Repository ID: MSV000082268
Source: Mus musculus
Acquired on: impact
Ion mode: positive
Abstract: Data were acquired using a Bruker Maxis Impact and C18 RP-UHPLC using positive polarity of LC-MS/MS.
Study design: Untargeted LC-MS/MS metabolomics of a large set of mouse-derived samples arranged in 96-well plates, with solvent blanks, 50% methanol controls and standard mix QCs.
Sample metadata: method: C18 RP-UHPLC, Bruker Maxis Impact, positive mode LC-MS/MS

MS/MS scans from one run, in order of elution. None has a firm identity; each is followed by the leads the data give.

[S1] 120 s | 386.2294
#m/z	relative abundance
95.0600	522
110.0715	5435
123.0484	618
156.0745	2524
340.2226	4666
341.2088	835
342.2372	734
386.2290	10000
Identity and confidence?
Tentative composition C18H32N3O6+. Class: Carboxylic acids and derivatives. (p = 0.62).
Peak formulas, by exact mass: 386.2290 C18H32N3O6+ precursor; 340.2226 C17H30N3O4+ loss of CH2O2; 110.0715 C5H8N3+; 95.0600 C5H7N2+

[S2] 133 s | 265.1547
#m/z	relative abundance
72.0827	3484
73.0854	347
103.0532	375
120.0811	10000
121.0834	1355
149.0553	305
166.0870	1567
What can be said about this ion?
Ion C14H21N2O3+, likely [M+H]+ of C14H20N2O3; structure open. A better scan would help confirm this. (p = 0.92).
Peak formulas, by exact mass: 166.0870 C9H12NO2+ loss of C5H9NO; 120.0811 C8H10N+

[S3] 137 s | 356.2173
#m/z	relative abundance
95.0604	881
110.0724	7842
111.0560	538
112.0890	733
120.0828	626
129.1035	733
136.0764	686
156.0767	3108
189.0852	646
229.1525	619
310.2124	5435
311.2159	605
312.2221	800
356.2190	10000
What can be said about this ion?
Ion C17H30N3O5+, likely [M+H]+ of C17H29N3O5; structure open. Class: Carboxylic acids and derivatives. A better scan would help confirm this. (p = 0.74).
Peak formulas, by exact mass: 356.2190 C17H30N3O5+ precursor; 310.2124 C16H28N3O3+ loss of CH2O2; 156.0767 C6H10N3O2+; 136.0764 C8H10NO+; 111.0560 C5H7N2O+; 95.0604 C5H7N2+

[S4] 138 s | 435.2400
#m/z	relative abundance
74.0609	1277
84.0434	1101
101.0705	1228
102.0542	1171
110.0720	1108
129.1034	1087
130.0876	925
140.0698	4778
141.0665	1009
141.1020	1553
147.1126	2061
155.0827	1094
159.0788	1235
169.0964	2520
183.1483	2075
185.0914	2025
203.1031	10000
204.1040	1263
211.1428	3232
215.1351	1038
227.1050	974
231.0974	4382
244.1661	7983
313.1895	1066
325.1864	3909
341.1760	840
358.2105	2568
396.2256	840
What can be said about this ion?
Likely magnesium adduct ion: MgC15H38N3O8Na+. (p = 0.59)

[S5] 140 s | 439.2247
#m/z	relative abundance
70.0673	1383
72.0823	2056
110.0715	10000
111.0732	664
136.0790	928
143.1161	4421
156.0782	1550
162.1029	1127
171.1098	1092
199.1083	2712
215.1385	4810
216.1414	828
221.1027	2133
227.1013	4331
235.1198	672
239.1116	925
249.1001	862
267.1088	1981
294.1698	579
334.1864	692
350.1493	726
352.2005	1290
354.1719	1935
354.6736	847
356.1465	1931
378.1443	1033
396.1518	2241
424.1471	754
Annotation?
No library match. Formula: undetermined. By mass alone: 162.1029 C9H12N3+, 110.0715 C5H8N3+.

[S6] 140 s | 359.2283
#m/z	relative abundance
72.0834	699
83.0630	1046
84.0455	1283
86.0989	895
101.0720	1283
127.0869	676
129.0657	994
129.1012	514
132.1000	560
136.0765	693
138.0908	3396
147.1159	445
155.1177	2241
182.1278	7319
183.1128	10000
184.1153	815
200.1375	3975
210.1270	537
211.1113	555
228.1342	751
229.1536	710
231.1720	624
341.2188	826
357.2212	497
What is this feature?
[M+H]+ of C16H30N4O5; a weak lead is Gln-Val-Leu, CC(C)CC(NC(=O)C(NC(=O)C(N)CCC(N)=O)C(C)C)C(=O)O or something close to it. Class: Carboxylic acids and derivatives. (p = 0.52).
Ranked candidates for C16H30N4O5 [M+H]+: Gln-Val-Leu, CC(C)CC(NC(=O)C(NC(=O)C(N)CCC(N)=O)C(C)C)C(=O)O: 37%; Gln-Val-Ile, CCC(C)C(NC(=O)C(NC(=O)C(N)CCC(N)=O)C(C)C)C(=O)O: 11%; not listed: 52%
Peak formulas, by exact mass: 341.2188 C16H29N4O4+ loss of H2O; 228.1342 C10H18N3O3+; 210.1270 C15H16N+; 183.1128 C9H15N2O2+; 155.1177 C8H15N2O+; 147.1159 C11H15+; 138.0908 C8H12NO+; 136.0765 C8H10NO+; 129.0657 C5H9N2O2+; 127.0869 C6H11N2O+

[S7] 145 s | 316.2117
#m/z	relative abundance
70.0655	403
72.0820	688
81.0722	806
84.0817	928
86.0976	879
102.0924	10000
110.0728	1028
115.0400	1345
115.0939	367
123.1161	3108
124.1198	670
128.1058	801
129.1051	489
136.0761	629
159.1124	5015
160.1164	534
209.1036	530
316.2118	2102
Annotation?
The ion is C16H30NO5+. A better scan would help confirm this.

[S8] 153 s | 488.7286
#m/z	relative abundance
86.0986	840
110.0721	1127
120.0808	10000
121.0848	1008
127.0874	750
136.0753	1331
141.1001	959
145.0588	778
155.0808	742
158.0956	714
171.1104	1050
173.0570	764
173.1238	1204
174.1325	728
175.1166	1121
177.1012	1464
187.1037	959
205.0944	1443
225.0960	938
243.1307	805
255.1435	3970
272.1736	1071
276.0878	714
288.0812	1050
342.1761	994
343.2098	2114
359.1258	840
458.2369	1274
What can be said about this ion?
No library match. Formula: undetermined. By mass alone: 120.0808 C8H10N+.

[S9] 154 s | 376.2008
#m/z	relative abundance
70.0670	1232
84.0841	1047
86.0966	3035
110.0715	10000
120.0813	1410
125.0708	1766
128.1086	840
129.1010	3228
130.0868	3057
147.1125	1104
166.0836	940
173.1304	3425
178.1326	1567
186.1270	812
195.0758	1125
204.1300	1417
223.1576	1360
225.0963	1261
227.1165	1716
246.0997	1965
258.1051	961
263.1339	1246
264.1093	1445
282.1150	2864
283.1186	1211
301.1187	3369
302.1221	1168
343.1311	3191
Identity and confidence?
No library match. Formula: undetermined. By mass alone: 147.1125 C6H15N2O2+, 130.0868 C6H12NO2+, 125.0708 C6H9N2O+, 120.0813 C8H10N+, 110.0715 C5H8N3+, 86.0966 C5H12N+.

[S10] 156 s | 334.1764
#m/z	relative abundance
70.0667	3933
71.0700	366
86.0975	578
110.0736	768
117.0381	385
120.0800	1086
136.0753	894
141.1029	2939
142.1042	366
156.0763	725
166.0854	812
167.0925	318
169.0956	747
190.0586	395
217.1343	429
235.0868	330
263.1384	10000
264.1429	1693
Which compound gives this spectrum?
[M+H]+ of C17H23N3O4; probably Ala-Pro-Phe, CC(N)C(=O)N1CCCC1C(=O)NC(Cc1ccccc1)C(=O)O or a near isomer. Class: Polypeptides. (p = 0.72).
Ranked candidates for C17H23N3O4 [M+H]+: Ala-Pro-Phe, CC(N)C(=O)N1CCCC1C(=O)NC(Cc1ccccc1)C(=O)O: 72%; not listed: 28%
Peak formulas, by exact mass: 263.1384 C14H19N2O3+ loss of C3H5NO; 217.1343 C13H17N2O+; 166.0854 C9H12NO2+; 156.0763 C6H10N3O2+; 141.1029 C7H13N2O+; 136.0753 C8H10NO+; 120.0800 C8H10N+

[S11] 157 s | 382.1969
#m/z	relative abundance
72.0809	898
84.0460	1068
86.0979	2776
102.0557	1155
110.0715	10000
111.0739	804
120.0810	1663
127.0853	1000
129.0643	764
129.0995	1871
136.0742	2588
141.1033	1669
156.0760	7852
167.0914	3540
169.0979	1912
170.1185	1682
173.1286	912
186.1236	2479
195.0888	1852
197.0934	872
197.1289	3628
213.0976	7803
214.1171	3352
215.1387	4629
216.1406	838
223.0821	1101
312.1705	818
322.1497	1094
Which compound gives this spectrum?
[M+H]+ of C18H27N3O6; a weak lead is Leu-Tyr-Ser, CC(C)CC(N)C(=O)NC(Cc1ccc(O)cc1)C(=O)NC(CO)C(=O)O or something close to it. A better scan would help confirm this. (p = 0.51).
Peak formulas, by exact mass: 215.1387 C10H19N2O3+; 197.1289 C10H17N2O2+; 195.0888 C10H13NO3+•; 186.1236 C8H16N3O2+; 173.1286 C8H17N2O2+; 170.1185 C9H16NO2+; 169.0979 C8H13N2O2+; 167.0914 C6H15O5+; 156.0760 C6H10N3O2+; 120.0810 C8H10N+; 110.0715 C5H8N3+; 102.0557 C4H8NO2+; 72.0809 C4H10N+

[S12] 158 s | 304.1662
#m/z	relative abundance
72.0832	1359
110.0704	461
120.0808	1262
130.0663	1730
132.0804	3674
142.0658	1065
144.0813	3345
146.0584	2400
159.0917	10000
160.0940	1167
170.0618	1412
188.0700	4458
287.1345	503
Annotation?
[M+H]+ of C16H21N3O3; probably tryptophylvaline, CC(C)C(NC(=O)C(N)Cc1c[nH]c2ccccc12)C(=O)O or a near isomer. Class: Carboxylic acids and derivatives. (p = 0.71).
Ranked candidates for C16H21N3O3 [M+H]+: tryptophylvaline, CC(C)C(NC(=O)C(N)Cc1c[nH]c2ccccc12)C(=O)O: 71%; not listed: 29%
Peak formulas, by exact mass: 188.0700 C11H10NO2+; 159.0917 C10H11N2+; 144.0813 C10H10N+; 142.0658 C10H8N+; 132.0804 C9H10N+; 120.0808 C8H10N+; 110.0704 C5H8N3+

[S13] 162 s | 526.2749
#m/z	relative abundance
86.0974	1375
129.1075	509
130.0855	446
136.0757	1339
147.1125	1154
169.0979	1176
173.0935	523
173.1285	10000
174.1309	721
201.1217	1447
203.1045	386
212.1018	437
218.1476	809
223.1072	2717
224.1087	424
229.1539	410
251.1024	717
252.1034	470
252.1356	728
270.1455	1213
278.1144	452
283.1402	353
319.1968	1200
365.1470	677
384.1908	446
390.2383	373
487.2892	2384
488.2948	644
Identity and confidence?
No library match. Formula: undetermined. By mass alone: 173.1285 C8H17N2O2+, 147.1125 C6H15N2O2+, 136.0757 C8H10NO+.

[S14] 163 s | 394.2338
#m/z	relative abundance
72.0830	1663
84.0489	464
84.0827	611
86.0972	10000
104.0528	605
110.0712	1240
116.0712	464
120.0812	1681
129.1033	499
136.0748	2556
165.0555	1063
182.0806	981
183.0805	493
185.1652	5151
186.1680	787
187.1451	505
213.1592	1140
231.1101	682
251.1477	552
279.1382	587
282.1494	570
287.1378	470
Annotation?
Ion C20H32N3O5+, likely [M+H]+ of C20H31N3O5; structure open. Class: Polypeptides. (p = 0.96).
Ranked candidates for C20H31N3O5 [M+H]+: Ile-Val-Tyr, CCC(C)C(N)C(=O)NC(C(=O)NC(Cc1ccc(O)cc1)C(=O)O)C(C)C: 6%; Val-Ile-Tyr, CCC(C)C(NC(=O)C(N)C(C)C)C(=O)NC(Cc1ccc(O)cc1)C(=O)O: 5%; not listed: 89%
Peak formulas, by exact mass: 282.1494 C18H20NO2+; 279.1382 C19H19O2+; 213.1592 C11H21N2O2+; 187.1451 C9H19N2O2+; 185.1652 C10H21N2O+; 183.0805 C13H11O+; 182.0806 C9H12NO3+; 165.0555 C9H9O3+; 136.0748 C8H10NO+; 120.0812 C8H10N+; 116.0712 C5H10NO2+; 110.0712 C5H8N3+; 86.0972 C5H12N+

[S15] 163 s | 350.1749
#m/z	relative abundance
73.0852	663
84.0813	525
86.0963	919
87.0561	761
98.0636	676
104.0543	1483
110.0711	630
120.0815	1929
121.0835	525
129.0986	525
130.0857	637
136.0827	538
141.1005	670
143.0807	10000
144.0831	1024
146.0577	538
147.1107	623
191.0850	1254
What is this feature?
[M+H]+ of C14H27N3O5S; a weak lead is Ser-Met-Leu, CSCCC(NC(=O)C(N)CO)C(=O)NC(CC(C)C)C(=O)O or something close to it. Class: Carboxylic acids and derivatives. (p = 0.51).
Ranked candidates for C14H27N3O5S [M+H]+: Ser-Met-Leu, CSCCC(NC(=O)C(N)CO)C(=O)NC(CC(C)C)C(=O)O: 10%; Ser-Met-Ile, CCC(C)C(NC(=O)C(CCSC)NC(=O)C(N)CO)C(=O)O: 5%; not listed: 85%
Peak formulas, by exact mass: 191.0850 C7H15N2O2S+; 143.0807 C6H11N2O2+; 130.0857 C6H12NO2+; 120.0815 C8H10N+; 110.0711 C5H8N3+; 87.0561 C3H7N2O+; 86.0963 C5H12N+; 84.0813 C5H10N+

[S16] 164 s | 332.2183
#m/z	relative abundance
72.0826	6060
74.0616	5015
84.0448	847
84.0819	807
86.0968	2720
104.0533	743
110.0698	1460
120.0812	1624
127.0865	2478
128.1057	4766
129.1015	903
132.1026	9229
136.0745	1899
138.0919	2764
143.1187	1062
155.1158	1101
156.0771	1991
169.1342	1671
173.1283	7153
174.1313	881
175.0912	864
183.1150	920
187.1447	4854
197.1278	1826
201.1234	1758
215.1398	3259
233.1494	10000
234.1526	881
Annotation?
Ion C15H30N3O5+, likely [M+H]+ of C15H29N3O5; structure open. Class: Polypeptides. (p = 1.00).
Ranked candidates for C15H29N3O5 [M+H]+: Val-Thr-Ile, CCC(C)C(NC(=O)C(NC(=O)C(N)C(C)C)C(C)O)C(=O)O: 9%; Val-Thr-Leu, CC(C)CC(NC(=O)C(NC(=O)C(N)C(C)C)C(C)O)C(=O)O: 4%; not listed: 87%
Peak formulas, by exact mass: 233.1494 C10H21N2O4+ loss of C5H9NO; 215.1398 C10H19N2O3+; 201.1234 C9H17N2O3+; 197.1278 C10H17N2O2+; 187.1447 C9H19N2O2+; 173.1283 C8H17N2O2+; 169.1342 C9H17N2O+; 156.0771 C6H10N3O2+; 143.1187 C7H15N2O+; 138.0919 C8H12NO+; 132.1026 C6H14NO2+; 129.1015 C6H13N2O+; 127.0865 C6H11N2O+; 120.0812 C8H10N+; 86.0968 C5H12N+; 84.0448 C4H6NO+

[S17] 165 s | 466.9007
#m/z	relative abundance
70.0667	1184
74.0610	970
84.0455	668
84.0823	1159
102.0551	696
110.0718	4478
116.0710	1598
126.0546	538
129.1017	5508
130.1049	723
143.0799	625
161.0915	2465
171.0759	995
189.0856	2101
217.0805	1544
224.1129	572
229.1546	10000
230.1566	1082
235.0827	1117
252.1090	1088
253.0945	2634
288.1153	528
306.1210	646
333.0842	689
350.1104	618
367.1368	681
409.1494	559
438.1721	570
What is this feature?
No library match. Formula: undetermined. By mass alone: 171.0759 C7H11N2O3+, 161.0915 C6H13N2O3+, 116.0710 C5H10NO2+, 102.0551 C4H8NO2+.

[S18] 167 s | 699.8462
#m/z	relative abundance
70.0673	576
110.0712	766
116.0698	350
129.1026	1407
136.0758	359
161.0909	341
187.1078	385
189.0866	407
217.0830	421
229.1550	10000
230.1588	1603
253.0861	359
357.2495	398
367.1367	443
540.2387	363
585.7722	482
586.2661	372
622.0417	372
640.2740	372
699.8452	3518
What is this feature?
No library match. Formula: undetermined. By mass alone: 129.1026 C6H13N2O+, 110.0712 C5H8N3+.

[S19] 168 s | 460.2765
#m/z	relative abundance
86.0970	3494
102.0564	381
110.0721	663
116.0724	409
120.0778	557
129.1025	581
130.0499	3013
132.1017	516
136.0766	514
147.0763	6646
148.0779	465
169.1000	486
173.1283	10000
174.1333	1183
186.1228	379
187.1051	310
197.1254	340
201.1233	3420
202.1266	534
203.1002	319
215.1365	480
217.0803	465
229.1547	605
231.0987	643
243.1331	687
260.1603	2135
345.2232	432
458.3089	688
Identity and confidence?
Ion C20H38N5O7+, likely [M+H]+ of C20H37N5O7; structure open. (p = 0.90).
Peak formulas, by exact mass: 260.1603 C11H22N3O4+; 243.1331 C11H19N2O4+; 229.1547 C11H21N2O3+; 201.1233 C9H17N2O3+; 173.1283 C8H17N2O2+; 147.0763 C5H11N2O3+; 136.0766 C8H10NO+; 132.1017 C6H14NO2+; 130.0499 C5H8NO3+; 129.1025 C6H13N2O+; 110.0721 C5H8N3+; 86.0970 C5H12N+
